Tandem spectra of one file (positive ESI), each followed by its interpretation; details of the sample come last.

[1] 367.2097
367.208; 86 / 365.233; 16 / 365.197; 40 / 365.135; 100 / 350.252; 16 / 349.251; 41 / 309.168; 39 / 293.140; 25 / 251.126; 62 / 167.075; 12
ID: Best ion formula, uncertain: C18H32NaO6+. This scan alone may not settle the call. Observed at 3.1 min.

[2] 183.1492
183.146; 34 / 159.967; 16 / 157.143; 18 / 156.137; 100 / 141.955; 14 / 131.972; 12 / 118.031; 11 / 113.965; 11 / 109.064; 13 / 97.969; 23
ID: Ion formula C10H19N2O+; adduct and structure open. This scan alone may not settle the call. Observed at 3.2 min.

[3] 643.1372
641.375; 9 / 640.405; 12 / 337.102; 39 / 335.184; 14 / 335.066; 7 / 334.061; 10 / 333.203; 7 (C16H25N6O2+) / 333.064; 100 / 321.174; 6 / 95.083; 7
ID: Ion formula C24H28N8NaO8S2+; adduct and structure open. This scan alone may not settle the call. Observed at 3.2 min.

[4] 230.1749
230.175; 22 (C12H24NO3+ precursor) / 185.172; 14 / 184.170; 100 (C11H22NO+ (loss of CH2O2)) / 167.164; 3 / 166.156; 7 / 116.070; 4 / 96.079; 2 / 95.084; 3 / 93.070; 2 / 82.065; 4 (C5H8N+)
ID: Likely formula C12H23NO3 ([M+H]+, ion C12H24NO3+). Class: Carboxylic acids and derivatives. This scan alone may not settle the call. Observed at 2.9 min.

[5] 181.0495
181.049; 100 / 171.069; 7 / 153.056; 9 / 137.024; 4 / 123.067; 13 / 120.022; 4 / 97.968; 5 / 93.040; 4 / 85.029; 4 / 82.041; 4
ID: Best ion formula, uncertain: C9H9O4+. Observed at 2.9 min.

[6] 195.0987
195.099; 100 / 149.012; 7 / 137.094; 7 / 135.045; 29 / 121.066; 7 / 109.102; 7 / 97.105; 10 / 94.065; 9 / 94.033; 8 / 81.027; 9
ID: Best ion formula, uncertain: C9H16NaO3+. This scan alone may not settle the call. Observed at 3.2 min.

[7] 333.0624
333.063; 100 (C12H14N4NaO4S+ precursor) / 259.090; 8 / 176.072; 14 / 172.132; 15 / 154.122; 9 / 150.064; 12 / 149.059; 74 (C9H9O2+) / 144.082; 7 / 116.071; 14 (C5H10NO2+) / 105.034; 18 (C7H5O+)
ID: Tentatively Sulfadimethoxine, COc1cc(NS(=O)(=O)c2ccc(N)cc2)nc(OC)n1 (C12H14N4O4S, [M+Na]+). Class: Benzene and substituted derivatives. This ion alone may not settle the call. Observed at 3.2 min.

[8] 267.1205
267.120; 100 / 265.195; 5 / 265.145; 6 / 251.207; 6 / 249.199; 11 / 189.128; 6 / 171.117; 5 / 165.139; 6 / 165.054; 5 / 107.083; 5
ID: Best ion formula, uncertain: C12H20NaO5+. This ion alone may not settle the call. Observed at 3.1 min.

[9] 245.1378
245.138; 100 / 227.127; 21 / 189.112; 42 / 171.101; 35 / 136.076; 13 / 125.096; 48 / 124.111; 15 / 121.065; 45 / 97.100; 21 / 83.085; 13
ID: Mass differences fit H2O to 227.127, C6H10O5 to 83.085. By mass alone: 171.101 C9H15O3+, 136.076 C8H10NO+, 125.096 C8H13O+, 83.085 C6H11+. Commonly read as 136.076 (tyrosine immonium), though other structures fit. Observed at 2.9 min.

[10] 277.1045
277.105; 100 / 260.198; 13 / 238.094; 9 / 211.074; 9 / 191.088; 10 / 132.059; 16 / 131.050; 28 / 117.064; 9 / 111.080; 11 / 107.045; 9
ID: By mass alone: 111.080 C7H11O+. Observed at 3.2 min.

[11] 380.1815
378.236; 2 / 267.089; 1 / 249.143; 13 / 248.139; 100 (C13H18N3O2+) / 248.074; 1 / 151.068; 4 / 150.066; 19 (C7H8N3O+) / 149.057; 9 / 121.062; 3
ID: Likely CCCCCC(=O)Cc1cnc2ccn(C3OC(CO)C(O)C3O)c(=O)n12 (C18H25N3O6, [M+H]+). Class: Pyrimidine nucleosides. Observed at 3.0 min.
Candidates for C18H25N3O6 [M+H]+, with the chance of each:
- CCCCCC(=O)Cc1cnc2ccn(C3OC(CO)C(O)C3O)c(=O)n12 0.76
- not listed 0.24

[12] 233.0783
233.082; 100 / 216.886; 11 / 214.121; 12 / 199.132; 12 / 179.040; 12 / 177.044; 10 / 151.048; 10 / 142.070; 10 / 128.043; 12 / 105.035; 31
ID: Not annotated. Observed at 3.1 min.

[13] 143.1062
143.106; 19 (C8H15O2+ precursor) / 126.098; 8 / 125.096; 100 (C8H13O+ (loss of H2O)) / 98.105; 8 / 97.100; 67 / 85.065; 13 (C5H9O+ (loss of C3H6O)) / 84.959; 14 / 83.085; 49 (C6H11+ (loss of C2H4O2)) / 81.071; 9 / 79.054; 10 (C6H7+ (loss of C2H8O2))
ID: Ion formula C8H15O2+; adduct and structure open. This scan alone may not settle the call. Observed at 2.9 min.
Candidates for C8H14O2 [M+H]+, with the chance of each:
- gamma-Octanolactone, CCCCC1CCC(=O)O1 0.32
- CCCC1CCCC(=O)O1 0.14
- not listed 0.54

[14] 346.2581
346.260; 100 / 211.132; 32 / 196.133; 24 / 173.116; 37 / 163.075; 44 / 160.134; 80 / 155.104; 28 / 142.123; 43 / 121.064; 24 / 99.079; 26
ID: Unknown. Observed at 3.1 min.

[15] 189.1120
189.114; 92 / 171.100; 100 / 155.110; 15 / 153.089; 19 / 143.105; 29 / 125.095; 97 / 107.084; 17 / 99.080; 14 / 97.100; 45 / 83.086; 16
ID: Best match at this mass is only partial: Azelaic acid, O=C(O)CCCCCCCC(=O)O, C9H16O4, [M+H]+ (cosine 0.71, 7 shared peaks). Formula candidates: C9H17O4+ (score 0.81, explains 27%). Top candidate: [M+H]+ of C9H16O4. Under C9H17O4+: assigned ions: 171.100 C9H15O3+, 125.095 C8H13O+, 107.084 C8H11+, 99.080 C6H11O+, 97.100 C7H13+, 83.086 C6H11+. Mass differences fit H2O to 171.100, CH2O2 to 143.105, CH2O2 + H2O to 125.095. Observed at 3.0 min.

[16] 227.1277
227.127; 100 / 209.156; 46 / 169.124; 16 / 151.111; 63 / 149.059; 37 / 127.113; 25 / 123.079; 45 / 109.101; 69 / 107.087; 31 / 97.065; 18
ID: Ion formula C12H19O4+; adduct and structure open. Observed at 3.0 min.

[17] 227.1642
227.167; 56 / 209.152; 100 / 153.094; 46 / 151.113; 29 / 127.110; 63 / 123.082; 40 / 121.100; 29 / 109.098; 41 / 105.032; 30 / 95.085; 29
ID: Mass differences fit H2O to 209.152. By mass alone: 121.100 C9H13+, 95.085 C7H11+. Observed at 3.0 min.

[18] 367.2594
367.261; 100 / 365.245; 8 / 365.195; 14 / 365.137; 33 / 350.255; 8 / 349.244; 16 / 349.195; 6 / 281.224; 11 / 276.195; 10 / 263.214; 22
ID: Mass differences fit C3H9NO2 to 276.195. Observed at 3.2 min.

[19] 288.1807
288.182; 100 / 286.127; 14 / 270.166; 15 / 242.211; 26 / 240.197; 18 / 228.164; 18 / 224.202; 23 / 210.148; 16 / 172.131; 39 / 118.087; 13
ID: Not annotated. Observed at 2.9 min.

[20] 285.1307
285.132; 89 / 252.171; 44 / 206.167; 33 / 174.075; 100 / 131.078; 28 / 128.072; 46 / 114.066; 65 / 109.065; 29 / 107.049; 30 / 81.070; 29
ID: By mass alone: 114.066 C4H8N3O+, 109.065 C7H9O+, 107.049 C7H7O+, 81.070 C6H9+. Observed at 3.0 min.

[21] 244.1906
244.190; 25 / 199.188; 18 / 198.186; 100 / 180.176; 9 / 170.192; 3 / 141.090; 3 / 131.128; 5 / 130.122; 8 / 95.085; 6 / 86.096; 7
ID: Ion formula C13H26NO3+; adduct and structure open. This scan alone may not settle the call. Observed at 3.0 min.

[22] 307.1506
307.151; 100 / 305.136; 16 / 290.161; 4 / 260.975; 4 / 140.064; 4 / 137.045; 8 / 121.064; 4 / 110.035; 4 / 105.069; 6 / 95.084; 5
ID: Best ion formula, uncertain: C15H24NaO5+. This scan alone may not settle the call. Observed at 3.0 min.

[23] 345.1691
164.077; 14 / 163.075; 100 (C10H11O2+) / 151.075; 9 (C9H11O2+) / 138.059; 13 / 137.058; 86 / 135.079; 10 / 133.060; 12 / 122.037; 10 / 121.063; 13 (C8H9O+) / 105.033; 44 (C7H5O+)
ID: Best ion formula, uncertain: C20H25O5+. Observed at 3.1 min.
Candidates, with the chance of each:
- Secoisolariciresinol, COc1cc(CC(CO)C(CO)Cc2ccc(O)c(OC)c2)ccc1O as [M+H-H2O]+ 0.26
- 3,4-Divanillyltetrahydrofuran, COc1cc(CC2COCC2Cc2ccc(O)c(OC)c2)ccc1O as [M+H]+ 0.08
- not listed 0.66

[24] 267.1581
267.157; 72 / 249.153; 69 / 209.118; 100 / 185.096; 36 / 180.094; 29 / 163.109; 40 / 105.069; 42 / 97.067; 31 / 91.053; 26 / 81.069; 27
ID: Ion formula C15H23O4+; adduct and structure open. This scan alone may not settle the call. Observed at 3.0 min.

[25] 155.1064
155.106; 76 (C9H15O2+ precursor) / 137.095; 46 (C9H13O+ (loss of H2O)) / 127.112; 8 / 119.085; 37 (C9H11+ (loss of 2 H2O)) / 109.099; 51 / 99.080; 36 (C6H11O+ (loss of C3H4O)) / 96.089; 9 / 95.085; 100 (C7H11+ (loss of C2H4O2)) / 93.069; 31 (C7H9+ (loss of C2H6O2)) / 85.028; 25 (C4H5O2+ (loss of C5H10))
ID: Likely formula C9H14O2 ([M+H]+, ion C9H15O2+). Observed at 3.2 min.
Candidates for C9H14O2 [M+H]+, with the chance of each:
- 5-pent-1-enyloxolan-2-one, CCCC=CC1CCC(=O)O1 0.14
- 5-(3-methylbut-1-enyl)oxolan-2-one, CC(C)C=CC1CCC(=O)O1 0.04
- not listed 0.82

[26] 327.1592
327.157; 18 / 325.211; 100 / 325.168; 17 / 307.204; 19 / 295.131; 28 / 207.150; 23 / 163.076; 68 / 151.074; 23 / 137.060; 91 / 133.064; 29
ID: Ion formula C20H23O4+; adduct and structure open. Observed at 2.9 min.

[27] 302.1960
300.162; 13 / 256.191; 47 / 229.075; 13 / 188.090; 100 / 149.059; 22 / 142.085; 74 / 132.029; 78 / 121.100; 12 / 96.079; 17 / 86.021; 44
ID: Likely formula C15H27NO5 ([M+H]+, ion C15H28NO5+). Observed at 3.1 min.

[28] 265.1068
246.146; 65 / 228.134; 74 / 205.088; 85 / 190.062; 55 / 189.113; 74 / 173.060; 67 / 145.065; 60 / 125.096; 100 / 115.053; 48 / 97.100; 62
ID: Ion formula C14H17O5+; adduct and structure open. This scan alone may not settle the call. Observed at 2.9 min.

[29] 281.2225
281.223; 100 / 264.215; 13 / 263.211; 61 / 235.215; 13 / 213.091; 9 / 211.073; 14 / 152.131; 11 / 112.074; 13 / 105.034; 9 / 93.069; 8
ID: Formula candidates: C16H29N2O2+ (score 0.83, explains 34%). Top candidate: [M+H]+ of C16H28N2O2. Under C16H29N2O2+: assigned ions: 263.211 C16H27N2O+, 112.074 C6H10NO+, 105.034 C7H5O+, 93.069 C7H9+. Mass differences fit H2O to 263.211. Observed at 3.2 min.

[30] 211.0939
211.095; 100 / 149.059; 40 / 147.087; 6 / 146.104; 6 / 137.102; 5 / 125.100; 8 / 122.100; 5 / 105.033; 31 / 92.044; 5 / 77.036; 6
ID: By mass alone: 105.033 C7H5O+. Commonly read as 105.033 (benzoyl), though other structures fit. Observed at 3.0 min.

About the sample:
Species: Homo sapiens
Acquired on: maXis
Study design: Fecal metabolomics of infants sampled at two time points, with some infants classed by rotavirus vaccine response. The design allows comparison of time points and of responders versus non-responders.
Run details: extract: ethanol extraction; material: stool; recent antibiotic use: <1 month
Study: CMI - UVA Fecal Metabolomics 10.11.2018
Keywords: CMI, GNPS, Fecal, Metabolomics
